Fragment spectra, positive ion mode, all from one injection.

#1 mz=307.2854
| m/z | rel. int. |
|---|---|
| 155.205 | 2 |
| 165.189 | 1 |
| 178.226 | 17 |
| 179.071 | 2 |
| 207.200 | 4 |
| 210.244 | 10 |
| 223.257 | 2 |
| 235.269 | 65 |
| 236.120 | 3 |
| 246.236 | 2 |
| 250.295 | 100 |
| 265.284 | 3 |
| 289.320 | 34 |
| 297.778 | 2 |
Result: Ion formula C18H35N4+; adduct and structure open. This scan alone may not settle the call. Some main peaks are unassigned, so the spectrum may be mixed. RT = 4706 s

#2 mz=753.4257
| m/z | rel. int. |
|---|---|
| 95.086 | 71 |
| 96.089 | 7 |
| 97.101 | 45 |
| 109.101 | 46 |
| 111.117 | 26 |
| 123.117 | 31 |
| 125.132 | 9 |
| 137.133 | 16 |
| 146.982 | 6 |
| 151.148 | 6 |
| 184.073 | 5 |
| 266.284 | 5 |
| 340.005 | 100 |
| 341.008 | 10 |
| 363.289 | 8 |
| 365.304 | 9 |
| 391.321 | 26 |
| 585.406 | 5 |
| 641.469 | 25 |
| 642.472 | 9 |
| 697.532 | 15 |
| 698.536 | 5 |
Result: By mass alone: 151.148 C11H19+, 137.133 C10H17+, 125.132 C9H17+, 123.117 C9H15+, 111.117 C8H15+, 109.101 C8H13+, 97.101 C7H13+, 95.086 C7H11+. RT = 3875 s

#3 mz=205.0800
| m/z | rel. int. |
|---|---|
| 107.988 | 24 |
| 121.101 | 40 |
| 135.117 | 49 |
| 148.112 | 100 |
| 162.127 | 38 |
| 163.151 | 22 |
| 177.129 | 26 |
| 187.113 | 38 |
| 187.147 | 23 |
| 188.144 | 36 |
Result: No confident match or formula. RT = 3687 s

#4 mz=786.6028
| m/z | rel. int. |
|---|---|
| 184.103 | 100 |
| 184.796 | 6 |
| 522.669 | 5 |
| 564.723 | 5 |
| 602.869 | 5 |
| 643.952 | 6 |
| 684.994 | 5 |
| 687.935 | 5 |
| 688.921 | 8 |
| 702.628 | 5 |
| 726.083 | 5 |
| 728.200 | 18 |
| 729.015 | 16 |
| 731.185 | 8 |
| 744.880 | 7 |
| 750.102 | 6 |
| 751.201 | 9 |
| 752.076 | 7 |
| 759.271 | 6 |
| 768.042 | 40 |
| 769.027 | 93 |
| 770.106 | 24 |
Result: Ion formula C44H85NO8P+; adduct and structure open. This scan alone may not settle the call. RT = 4382 s

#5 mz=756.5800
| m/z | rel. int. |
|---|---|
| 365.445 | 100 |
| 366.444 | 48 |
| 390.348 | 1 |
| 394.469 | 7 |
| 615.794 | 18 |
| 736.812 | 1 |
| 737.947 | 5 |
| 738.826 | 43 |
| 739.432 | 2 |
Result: Ion formula probably C43H81NO7P+. What was isolated is the M+2 isotope of that ion. RT = 3614 s

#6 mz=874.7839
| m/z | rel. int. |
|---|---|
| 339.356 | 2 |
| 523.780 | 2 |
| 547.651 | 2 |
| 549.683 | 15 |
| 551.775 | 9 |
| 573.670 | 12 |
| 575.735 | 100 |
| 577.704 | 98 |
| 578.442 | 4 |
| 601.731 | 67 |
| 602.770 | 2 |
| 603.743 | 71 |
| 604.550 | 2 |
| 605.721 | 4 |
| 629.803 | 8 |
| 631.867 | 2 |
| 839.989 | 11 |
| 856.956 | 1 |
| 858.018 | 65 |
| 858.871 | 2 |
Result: Ion formula probably C55H104NO6+. RT = 4265 s

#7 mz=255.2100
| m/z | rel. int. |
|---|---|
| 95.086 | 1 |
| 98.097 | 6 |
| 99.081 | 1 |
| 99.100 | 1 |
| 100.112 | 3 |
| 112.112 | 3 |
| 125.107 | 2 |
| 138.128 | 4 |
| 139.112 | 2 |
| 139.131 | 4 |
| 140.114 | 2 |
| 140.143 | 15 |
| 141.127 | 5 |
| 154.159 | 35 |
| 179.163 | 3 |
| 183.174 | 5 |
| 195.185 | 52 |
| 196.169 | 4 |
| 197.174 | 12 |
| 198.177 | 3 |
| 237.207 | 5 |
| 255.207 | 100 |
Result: Unknown. RT = 4832 s

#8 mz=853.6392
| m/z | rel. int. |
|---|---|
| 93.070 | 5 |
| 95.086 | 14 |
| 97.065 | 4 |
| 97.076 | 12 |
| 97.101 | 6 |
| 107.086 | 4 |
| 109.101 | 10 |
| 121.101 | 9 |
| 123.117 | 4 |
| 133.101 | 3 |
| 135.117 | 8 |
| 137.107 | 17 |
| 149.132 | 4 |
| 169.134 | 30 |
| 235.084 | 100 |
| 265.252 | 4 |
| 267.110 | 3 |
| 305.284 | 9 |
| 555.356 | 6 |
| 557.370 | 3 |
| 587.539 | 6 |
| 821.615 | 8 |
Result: By mass alone: 137.107 C8H13N2+, 135.117 C10H15+, 121.101 C9H13+, 109.101 C8H13+, 97.101 C7H13+, 97.076 C5H9N2+, 95.086 C7H11+. RT = 3287 s

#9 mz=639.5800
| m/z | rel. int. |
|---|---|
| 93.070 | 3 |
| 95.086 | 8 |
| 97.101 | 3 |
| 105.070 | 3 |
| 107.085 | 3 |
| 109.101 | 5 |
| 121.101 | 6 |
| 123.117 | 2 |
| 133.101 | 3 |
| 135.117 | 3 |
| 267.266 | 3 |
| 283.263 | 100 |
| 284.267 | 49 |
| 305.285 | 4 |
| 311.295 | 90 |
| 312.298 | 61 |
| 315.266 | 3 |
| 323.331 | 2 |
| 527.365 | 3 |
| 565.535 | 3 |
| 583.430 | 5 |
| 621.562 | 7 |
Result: By mass alone: 121.101 C9H13+, 95.086 C7H11+. RT = 3637 s

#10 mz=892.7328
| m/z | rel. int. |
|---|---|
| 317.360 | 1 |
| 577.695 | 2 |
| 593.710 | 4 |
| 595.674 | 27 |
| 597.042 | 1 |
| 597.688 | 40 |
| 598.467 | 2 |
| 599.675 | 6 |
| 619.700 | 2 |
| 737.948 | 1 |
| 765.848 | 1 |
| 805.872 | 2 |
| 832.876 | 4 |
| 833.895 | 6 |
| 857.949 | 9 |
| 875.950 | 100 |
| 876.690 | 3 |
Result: Ion formula C57H98NO6+; adduct and structure open. This scan alone may not settle the call. Some main peaks are unassigned, so the spectrum may be mixed. RT = 4094 s

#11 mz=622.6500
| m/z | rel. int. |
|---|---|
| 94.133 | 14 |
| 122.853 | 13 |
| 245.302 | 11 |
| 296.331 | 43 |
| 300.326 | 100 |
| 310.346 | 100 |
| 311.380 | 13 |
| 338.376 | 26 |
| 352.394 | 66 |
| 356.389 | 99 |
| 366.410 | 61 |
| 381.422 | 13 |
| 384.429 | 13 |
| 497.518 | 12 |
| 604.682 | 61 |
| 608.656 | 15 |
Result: Likely formula C41H83NO2 ([M+H]+, ion C41H84NO2+). Estimated probability 0.83. RT = 4266 s.
Peak assignments: 296.331 = C20H42N+ | 300.326 = C19H42NO+ | 310.346 = C21H44N+ | 338.376 = C23H48N+ | 352.394 = C24H50N+ | 356.389 = C23H50NO+ | 366.410 = C25H52N+

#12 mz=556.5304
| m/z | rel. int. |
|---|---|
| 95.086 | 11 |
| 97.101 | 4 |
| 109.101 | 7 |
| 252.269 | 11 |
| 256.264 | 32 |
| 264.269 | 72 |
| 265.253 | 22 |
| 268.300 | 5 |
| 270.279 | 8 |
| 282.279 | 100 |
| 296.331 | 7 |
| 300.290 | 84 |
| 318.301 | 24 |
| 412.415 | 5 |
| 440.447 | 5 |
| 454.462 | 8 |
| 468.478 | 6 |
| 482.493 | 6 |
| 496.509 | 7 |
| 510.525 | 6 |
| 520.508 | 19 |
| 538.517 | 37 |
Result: Likely formula C34H69NO4 ([M+H]+, ion C34H70NO4+). Class: Sphingolipids. Estimated probability 0.95. RT = 3295 s.
Peak assignments: 95.086 = C7H11+ | 97.101 = C7H13+ | 109.101 = C8H13+ | 252.269 = C17H34N+ | 256.264 = C16H34NO+ | 264.269 = C18H34N+ | 265.253 = C18H33O+ | 268.300 = C18H38N+ | 270.279 = C17H36NO+ | 282.279 = C18H36NO+ | 296.331 = C20H42N+ | 300.290 = C18H38NO2+ | 318.301 = C18H40NO3+ | 412.415 = C26H54NO2+ | 440.447 = C28H58NO2+ | 454.462 = C29H60NO2+ | 468.478 = C30H62NO2+ loss of C4H8O2 | 482.493 = C31H64NO2+ loss of C3H6O2 | 496.509 = C32H66NO2+ loss of C2H4O2 | 510.525 = C33H68NO2+ loss of CH2O2 | 520.508 = C34H66NO2+ loss of 2 H2O | 538.517 = C34H68NO3+ loss of H2O

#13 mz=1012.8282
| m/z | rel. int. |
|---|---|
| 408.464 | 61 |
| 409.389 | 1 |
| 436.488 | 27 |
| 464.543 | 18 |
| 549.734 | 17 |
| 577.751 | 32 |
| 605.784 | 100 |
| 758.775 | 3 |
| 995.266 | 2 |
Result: Ion formula probably C66H110NO6+. RT = 4073 s

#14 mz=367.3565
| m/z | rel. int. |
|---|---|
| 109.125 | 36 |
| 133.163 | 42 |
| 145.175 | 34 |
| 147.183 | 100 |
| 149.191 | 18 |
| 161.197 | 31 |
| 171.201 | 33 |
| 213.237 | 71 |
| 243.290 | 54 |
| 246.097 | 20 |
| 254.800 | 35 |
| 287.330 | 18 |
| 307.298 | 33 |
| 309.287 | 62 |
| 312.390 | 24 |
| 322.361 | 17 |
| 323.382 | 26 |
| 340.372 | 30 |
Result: Ion formula probably C24H47O2+. Some main peaks are unassigned, so the spectrum may be mixed. RT = 3990 s

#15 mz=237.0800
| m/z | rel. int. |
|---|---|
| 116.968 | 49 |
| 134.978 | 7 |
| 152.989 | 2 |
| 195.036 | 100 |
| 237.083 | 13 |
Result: Probably not a sample metabolite as such: calcium adduct ion, CaC8H21O3S+. Estimated probability 0.93. RT = 3686 s

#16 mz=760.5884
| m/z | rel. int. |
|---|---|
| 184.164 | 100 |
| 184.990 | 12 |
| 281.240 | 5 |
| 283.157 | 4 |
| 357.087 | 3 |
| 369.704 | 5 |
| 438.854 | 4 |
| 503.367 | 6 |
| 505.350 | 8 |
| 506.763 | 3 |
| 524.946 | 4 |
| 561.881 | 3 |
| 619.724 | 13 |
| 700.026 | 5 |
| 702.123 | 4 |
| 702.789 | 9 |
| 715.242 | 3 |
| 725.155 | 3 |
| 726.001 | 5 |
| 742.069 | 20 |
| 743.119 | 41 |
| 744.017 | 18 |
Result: Ion formula probably C42H83NO8P+. This scan alone may not settle the call. Some main peaks are unassigned, so the spectrum may be mixed. RT = 4382 s

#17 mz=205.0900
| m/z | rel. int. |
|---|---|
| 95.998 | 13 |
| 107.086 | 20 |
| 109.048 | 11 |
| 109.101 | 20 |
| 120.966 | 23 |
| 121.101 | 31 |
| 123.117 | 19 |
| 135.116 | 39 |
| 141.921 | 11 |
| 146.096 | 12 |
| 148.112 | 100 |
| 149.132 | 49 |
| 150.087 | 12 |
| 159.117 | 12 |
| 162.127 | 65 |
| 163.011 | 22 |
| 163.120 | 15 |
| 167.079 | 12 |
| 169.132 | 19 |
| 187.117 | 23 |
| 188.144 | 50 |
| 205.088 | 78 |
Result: By mass alone: 159.117 C12H15+, 146.096 C10H12N+, 123.117 C9H15+, 109.101 C8H13+. RT = 4168 s

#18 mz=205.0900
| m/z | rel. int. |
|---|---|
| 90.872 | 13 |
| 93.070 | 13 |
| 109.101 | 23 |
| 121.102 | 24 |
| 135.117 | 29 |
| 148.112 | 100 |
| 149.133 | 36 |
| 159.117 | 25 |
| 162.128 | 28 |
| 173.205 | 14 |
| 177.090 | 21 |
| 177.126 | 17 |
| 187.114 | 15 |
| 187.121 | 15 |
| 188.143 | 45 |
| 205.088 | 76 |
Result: By mass alone: 159.117 C12H15+, 109.101 C8H13+. RT = 3755 s

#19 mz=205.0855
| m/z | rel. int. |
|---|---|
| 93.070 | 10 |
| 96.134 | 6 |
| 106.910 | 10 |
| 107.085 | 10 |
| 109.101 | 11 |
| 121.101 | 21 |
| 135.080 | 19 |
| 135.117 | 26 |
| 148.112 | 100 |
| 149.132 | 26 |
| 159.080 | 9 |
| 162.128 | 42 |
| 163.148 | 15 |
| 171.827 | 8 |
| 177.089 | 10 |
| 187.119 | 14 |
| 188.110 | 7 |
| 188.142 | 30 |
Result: Ion formula probably C12H13O3+. The call may need more than this one scan. RT = 3893 s

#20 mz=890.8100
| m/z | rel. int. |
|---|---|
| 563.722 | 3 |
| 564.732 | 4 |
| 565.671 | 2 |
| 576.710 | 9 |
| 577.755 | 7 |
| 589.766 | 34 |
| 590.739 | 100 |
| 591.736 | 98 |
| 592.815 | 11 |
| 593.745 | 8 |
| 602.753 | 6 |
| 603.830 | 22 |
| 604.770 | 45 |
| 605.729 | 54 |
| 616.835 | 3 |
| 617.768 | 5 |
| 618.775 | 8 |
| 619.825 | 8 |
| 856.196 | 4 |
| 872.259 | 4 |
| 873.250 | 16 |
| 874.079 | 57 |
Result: Ion formula probably C56H106NO6+. What was isolated is the M+2 isotope of that ion. RT = 4269 s

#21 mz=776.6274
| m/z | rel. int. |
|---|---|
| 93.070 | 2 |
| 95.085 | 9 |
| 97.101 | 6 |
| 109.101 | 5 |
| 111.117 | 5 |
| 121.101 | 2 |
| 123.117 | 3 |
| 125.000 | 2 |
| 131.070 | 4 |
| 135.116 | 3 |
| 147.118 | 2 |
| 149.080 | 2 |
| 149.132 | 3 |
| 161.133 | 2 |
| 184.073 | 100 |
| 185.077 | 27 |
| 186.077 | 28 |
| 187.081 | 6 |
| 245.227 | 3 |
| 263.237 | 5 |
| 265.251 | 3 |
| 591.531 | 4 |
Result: By mass alone: 97.101 C7H13+, 95.085 C7H11+. RT = 3323 s

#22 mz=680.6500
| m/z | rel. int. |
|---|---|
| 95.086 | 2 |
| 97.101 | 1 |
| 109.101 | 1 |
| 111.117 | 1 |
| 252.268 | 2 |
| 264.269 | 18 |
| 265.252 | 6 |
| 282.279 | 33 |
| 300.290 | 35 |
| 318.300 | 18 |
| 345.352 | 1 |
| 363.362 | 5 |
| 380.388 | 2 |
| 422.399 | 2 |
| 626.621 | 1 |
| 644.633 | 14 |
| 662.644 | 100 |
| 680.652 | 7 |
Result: Tentatively the lipid Cer 43:1;O3 (C43H85NO4, [M+H]+). Estimated probability 0.53. RT = 3851 s.
Peak assignments: 264.269 = C18H34N+ | 265.252 = C18H33O+ | 282.279 = C18H36NO+ | 300.290 = C18H38NO2+ | 318.300 = C18H40NO3+ | 363.362 = C25H47O+ | 644.633 = C43H82NO2+ loss of 2 H2O | 662.644 = C43H84NO3+ loss of H2O | 680.652 = precursor

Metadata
Sample origin: Homo sapiens
Acquired on: LTQ Orbitrap Velos
Treatment: mock infection
Time: 24 h
Method: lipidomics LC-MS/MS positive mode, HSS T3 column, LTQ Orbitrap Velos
Material: primary human airway epithelial cells
Project: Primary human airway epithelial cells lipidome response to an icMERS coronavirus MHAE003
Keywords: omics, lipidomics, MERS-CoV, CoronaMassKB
